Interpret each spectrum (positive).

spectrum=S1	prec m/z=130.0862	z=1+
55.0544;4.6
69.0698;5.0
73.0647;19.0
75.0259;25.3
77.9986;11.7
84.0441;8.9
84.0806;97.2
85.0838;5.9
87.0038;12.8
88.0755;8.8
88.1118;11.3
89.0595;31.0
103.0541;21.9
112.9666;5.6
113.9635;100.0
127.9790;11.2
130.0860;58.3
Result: Composition C6H12NO2+; not identified further. Observed at 552 s.

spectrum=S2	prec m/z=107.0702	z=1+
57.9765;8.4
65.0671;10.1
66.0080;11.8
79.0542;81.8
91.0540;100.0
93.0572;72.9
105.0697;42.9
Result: Composition C4H11O3+; not identified further. This scan alone may not settle the call. Much of the strong signal is not assigned to this ion. Observed at 555 s.

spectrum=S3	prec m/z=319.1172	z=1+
56.9528;5.0
63.8906;5.6
99.0439;7.4 C5H7O2+
107.0940;6.3
133.0291;12.0 C8H5O2+
137.0596;100.0 C8H9O2+
139.0390;9.7 C7H7O3+
149.0603;12.6 C9H9O2+
151.0386;15.2 C8H7O3+
151.0741;7.5
153.0546;31.2 C8H9O3+
165.0537;9.3 C9H9O3+
167.0703;9.1 C9H11O3+
177.0542;15.4 C10H9O3+
229.0861;10.0 C14H13O3+
254.7753;7.8
303.0114;73.9
319.1172;62.7 C17H19O6+ (precursor)
Result: Ion C17H19O6+, likely [M+H]+ of C17H18O6; structure open. Observed at 555 s.
Structure candidates for C17H18O6 [M+H]+, most likely first: COc1cc(O)c(C(=O)Cc2ccc(OC)c(O)c2)c(OC)c1, p=0.05; Epicatechin 5,3'-dimethyl ether, COc1cc(C2Oc3cc(O)cc(OC)c3CC2O)ccc1O, p=0.04; COc1cc(O)c(C(=O)Cc2ccc(O)c(OC)c2)c(OC)c1, p=0.03; other, p=0.88

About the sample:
Listed for the study as a whole: Aspergillaceae sp., Meruliaceae sp.
Mass spectrometer: Q Exactive Plus
Preparation in this study: Swabs extracted in ethanol, dried and reconstituted in 5% acetonitrile/water with 0.1% formic acid; wood shavings (20 mg) extracted in 50/50 methanol/water overnight; reversed-phase LC-MS/MS on Q Exactive Plus.
Study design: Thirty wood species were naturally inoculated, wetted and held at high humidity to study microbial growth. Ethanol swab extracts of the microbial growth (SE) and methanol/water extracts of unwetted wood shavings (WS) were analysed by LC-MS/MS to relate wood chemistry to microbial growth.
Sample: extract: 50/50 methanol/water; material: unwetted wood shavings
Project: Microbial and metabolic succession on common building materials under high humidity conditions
